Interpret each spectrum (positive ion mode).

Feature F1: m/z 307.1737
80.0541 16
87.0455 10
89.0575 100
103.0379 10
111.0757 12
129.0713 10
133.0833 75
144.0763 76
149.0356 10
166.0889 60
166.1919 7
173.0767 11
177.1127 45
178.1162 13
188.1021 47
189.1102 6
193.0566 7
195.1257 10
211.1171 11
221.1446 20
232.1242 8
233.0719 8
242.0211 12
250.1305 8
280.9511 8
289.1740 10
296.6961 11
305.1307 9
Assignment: Low-mass fragments fit 144.0763 C5H10N3O2+, 103.0379 C4H7O3+. No confident formula. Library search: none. Observed at 180 s.

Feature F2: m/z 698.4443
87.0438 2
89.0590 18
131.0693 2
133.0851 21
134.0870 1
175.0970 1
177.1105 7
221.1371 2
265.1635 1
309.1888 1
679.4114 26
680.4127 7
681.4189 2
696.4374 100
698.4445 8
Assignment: [M+NH4]+ of C30H62O16, probably HO-PEG15-OH, OCCOCCOCCOCCOCCOCCOCCOCCOCCOCCOCCOCCOCCOCCOCCO. The selected precursor is its M+2 isotope peak. Confidence 0.70. Observed at 189 s.

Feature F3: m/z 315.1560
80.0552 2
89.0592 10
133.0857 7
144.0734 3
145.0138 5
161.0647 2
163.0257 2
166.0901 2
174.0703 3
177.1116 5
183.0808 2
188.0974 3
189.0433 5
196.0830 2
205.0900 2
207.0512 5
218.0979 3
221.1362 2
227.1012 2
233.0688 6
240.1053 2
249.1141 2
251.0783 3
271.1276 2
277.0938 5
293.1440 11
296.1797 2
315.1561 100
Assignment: Low-mass fragments fit 145.0138 C5H5O5+, 89.0592 C4H9O2+. Commonly read as 89.0592 (polyethylene glycol unit), though other structures fit. No confident formula. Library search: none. Observed at 181 s.

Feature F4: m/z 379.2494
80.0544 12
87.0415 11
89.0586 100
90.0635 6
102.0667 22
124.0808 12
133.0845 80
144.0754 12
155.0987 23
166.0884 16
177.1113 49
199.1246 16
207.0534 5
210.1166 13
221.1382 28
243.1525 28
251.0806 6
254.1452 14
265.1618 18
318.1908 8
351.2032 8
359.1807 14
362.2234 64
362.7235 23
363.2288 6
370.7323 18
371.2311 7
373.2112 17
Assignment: Tentative composition C22H35O5+. This scan alone may not settle the call. Observed at 192 s.

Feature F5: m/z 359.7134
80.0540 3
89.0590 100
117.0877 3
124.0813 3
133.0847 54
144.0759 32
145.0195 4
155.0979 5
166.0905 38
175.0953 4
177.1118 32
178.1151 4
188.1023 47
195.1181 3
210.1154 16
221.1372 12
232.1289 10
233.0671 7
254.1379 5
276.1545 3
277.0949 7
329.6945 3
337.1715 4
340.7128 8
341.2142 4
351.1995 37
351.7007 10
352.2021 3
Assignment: Low-mass fragments fit 144.0759 C5H10N3O2+, 89.0590 C4H9O2+. Commonly read as 89.0590 (polyethylene glycol unit), though other structures fit. No confident formula. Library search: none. Observed at 189 s.

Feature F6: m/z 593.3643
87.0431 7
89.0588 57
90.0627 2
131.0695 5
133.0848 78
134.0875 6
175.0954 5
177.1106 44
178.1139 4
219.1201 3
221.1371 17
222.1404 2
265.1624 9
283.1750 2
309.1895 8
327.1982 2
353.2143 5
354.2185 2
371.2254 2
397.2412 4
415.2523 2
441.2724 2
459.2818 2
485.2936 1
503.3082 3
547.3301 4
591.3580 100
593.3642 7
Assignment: Low-mass fragments fit 89.0588 C4H9O2+, 87.0431 C4H7O2+. Commonly read as 89.0588 (polyethylene glycol unit), though other structures fit. No confident formula. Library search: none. Observed at 181 s.

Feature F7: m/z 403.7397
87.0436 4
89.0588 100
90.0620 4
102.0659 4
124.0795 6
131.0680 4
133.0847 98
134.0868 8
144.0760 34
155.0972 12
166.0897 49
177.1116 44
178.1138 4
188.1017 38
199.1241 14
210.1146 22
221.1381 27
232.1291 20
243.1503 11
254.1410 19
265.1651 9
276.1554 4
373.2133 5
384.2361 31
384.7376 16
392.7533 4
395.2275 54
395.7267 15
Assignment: Low-mass fragments fit 144.0760 C5H10N3O2+, 89.0588 C4H9O2+. Commonly read as 89.0588 (polyethylene glycol unit), though other structures fit. No confident formula. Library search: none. Observed at 196 s.

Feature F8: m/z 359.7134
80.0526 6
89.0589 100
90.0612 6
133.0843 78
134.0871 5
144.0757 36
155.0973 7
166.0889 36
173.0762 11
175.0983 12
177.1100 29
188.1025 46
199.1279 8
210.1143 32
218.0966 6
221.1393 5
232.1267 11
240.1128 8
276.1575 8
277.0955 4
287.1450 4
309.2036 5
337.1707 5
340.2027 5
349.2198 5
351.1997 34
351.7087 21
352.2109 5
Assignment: Low-mass fragments fit 144.0757 C5H10N3O2+, 89.0589 C4H9O2+. Commonly read as 89.0589 (polyethylene glycol unit), though other structures fit. No confident formula. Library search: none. Observed at 191 s.

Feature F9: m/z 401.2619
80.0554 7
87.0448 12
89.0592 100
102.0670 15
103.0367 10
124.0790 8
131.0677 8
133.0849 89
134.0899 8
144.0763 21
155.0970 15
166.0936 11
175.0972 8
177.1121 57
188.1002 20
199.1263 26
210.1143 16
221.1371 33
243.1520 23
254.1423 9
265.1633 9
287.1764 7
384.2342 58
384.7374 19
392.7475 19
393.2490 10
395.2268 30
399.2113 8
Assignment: Tentative composition C20H37N2O6+. This scan alone may not settle the call. Confidence 0.64. Observed at 196 s.
Peak formulas, by exact mass: 87.0448 C4H7O2+; 89.0592 C4H9O2+; 133.0849 C6H13O3+; 175.0972 C8H15O4+; 210.1143 C14H14N2+•; 221.1371 C10H21O5+ loss of C10H16N2O; 265.1633 C12H25O6+ loss of C8H12N2; 287.1764 C17H23N2O2+ loss of C3H14O4

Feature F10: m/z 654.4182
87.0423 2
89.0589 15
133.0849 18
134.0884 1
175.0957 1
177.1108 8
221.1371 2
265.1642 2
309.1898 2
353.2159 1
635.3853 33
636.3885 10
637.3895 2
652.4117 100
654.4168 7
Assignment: Tentatively HO-PEG14-OH, OCCOCCOCCOCCOCCOCCOCCOCCOCCOCCOCCOCCOCCOCCO (C28H58O15, [M+NH4]+). The selected precursor is its M+2 isotope peak. Confidence 0.69. Observed at 185 s.

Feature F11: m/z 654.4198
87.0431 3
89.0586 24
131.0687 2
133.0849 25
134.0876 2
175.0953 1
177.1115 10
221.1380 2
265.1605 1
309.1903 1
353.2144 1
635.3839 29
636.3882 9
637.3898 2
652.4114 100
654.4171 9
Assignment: Tentatively HO-PEG14-OH, OCCOCCOCCOCCOCCOCCOCCOCCOCCOCCOCCOCCOCCOCCO (C28H58O15, [M+NH4]+). The selected precursor is its M+2 isotope peak. Confidence 0.66. Observed at 186 s.

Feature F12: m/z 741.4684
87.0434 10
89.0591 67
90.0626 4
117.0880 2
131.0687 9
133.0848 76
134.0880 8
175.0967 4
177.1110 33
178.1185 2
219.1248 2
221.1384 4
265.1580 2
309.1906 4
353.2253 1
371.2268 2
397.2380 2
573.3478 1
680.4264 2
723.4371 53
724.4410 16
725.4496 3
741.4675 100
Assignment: Low-mass fragments fit 89.0591 C4H9O2+, 87.0434 C4H7O2+. Commonly read as 89.0591 (polyethylene glycol unit), though other structures fit. Ranked ion formulas (unconfirmed): C42H65N2O9+ 0.22. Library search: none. Observed at 193 s.

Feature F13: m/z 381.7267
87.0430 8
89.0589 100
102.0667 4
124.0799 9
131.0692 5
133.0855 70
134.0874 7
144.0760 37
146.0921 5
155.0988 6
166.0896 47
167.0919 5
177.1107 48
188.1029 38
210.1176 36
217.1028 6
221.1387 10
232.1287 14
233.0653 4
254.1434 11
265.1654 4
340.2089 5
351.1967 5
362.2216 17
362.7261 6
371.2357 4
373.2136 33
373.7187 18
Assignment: Low-mass fragments fit 144.0760 C5H10N3O2+, 89.0589 C4H9O2+, 87.0430 C4H7O2+. Commonly read as 89.0589 (polyethylene glycol unit), though other structures fit. No confident formula. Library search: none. Observed at 193 s.

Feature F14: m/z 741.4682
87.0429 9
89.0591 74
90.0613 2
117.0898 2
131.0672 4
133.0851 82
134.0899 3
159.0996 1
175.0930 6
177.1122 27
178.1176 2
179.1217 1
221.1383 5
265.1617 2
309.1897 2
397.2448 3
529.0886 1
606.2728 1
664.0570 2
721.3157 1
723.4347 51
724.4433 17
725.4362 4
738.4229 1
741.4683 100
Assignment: Losses from the precursor: NH3 to 724.4433. Low-mass fragments fit 89.0591 C4H9O2+. Commonly read as 89.0591 (polyethylene glycol unit), though other structures fit. No confident formula. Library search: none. Observed at 194 s.

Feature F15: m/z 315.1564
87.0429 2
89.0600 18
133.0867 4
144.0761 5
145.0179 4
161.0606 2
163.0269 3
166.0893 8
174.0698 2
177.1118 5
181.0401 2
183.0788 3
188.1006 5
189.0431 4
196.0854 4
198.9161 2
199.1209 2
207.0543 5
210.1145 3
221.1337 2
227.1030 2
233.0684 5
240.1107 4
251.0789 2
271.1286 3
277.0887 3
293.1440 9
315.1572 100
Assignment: Low-mass fragments fit 144.0761 C5H10N3O2+, 133.0867 C6H13O3+, 89.0600 C4H9O2+. Commonly read as 133.0867 (polyethylene glycol unit), 89.0600 (polyethylene glycol unit), though other structures fit. No confident formula. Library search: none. Observed at 180 s.

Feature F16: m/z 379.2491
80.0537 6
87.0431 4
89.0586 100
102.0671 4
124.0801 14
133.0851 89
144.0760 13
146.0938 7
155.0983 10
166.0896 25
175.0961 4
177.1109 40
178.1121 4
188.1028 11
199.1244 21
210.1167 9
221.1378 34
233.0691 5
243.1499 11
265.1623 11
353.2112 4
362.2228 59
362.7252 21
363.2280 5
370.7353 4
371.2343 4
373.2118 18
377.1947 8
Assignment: Tentative composition C22H35O5+. This scan alone may not settle the call. Confidence 0.73. Observed at 193 s.
Peak formulas, by exact mass: 87.0431 C4H7O2+; 175.0961 C8H15O4+

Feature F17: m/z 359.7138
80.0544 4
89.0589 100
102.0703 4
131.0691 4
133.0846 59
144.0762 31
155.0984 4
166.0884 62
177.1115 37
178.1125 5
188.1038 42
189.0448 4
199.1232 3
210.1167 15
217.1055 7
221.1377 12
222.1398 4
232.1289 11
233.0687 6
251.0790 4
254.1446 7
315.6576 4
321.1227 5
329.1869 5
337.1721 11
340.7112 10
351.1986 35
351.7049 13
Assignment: Low-mass fragments fit 144.0762 C5H10N3O2+, 89.0589 C4H9O2+. Commonly read as 89.0589 (polyethylene glycol unit), though other structures fit. No confident formula. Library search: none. Observed at 188 s.

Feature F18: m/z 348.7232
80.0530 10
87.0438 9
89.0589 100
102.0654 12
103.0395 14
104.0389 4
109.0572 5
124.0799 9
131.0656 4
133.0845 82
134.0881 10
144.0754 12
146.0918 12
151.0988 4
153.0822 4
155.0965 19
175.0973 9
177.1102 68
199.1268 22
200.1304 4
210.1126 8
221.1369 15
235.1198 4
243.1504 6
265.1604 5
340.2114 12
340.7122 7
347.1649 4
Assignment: Low-mass fragments fit 146.0918 C5H12N3O2+, 103.0395 C4H7O3+, 102.0654 C3H8N3O+, 89.0589 C4H9O2+, 87.0438 C4H7O2+. Commonly read as 89.0589 (polyethylene glycol unit), though other structures fit. No confident formula. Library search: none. Observed at 191 s.

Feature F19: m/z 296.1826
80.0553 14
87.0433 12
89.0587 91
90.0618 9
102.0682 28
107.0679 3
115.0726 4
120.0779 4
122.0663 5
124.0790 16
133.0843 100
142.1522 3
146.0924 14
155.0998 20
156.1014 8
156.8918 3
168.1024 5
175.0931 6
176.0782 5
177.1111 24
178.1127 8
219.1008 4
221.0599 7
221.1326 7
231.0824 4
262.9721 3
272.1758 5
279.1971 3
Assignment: Low-mass fragments fit 89.0587 C4H9O2+, 87.0433 C4H7O2+. Commonly read as 89.0587 (polyethylene glycol unit), though other structures fit. No confident formula. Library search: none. Observed at 183 s.

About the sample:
Sample origin: Homo sapiens
Acquired on: maXis impact HD
Study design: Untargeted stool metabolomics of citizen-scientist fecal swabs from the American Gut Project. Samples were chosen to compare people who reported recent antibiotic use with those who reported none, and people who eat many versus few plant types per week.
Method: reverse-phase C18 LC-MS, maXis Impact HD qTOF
Material: stool (fecal swab)
Extract: 90% ethanol-water
Project: American Gut Phase 1 - Metabolomics
